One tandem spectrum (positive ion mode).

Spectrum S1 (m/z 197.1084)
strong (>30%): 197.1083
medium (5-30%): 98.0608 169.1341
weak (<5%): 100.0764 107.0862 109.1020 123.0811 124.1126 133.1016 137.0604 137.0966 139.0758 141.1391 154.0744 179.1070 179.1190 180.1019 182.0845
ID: Fragments with one fitting formula: 133.1016 C10H13+, 109.1020 C8H13+, 107.0862 C8H11+. It comes off at 3.3 min.

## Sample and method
The study covers: Epicoccum, Bacillus
Acquired on: Q Exactive
Preparation in this study: Crude extracts of 1 L cultures grown for 1 week; analysed on a Q Exactive mass spectrometer.
Material: crude extract of culture
Time: 1 week
Study: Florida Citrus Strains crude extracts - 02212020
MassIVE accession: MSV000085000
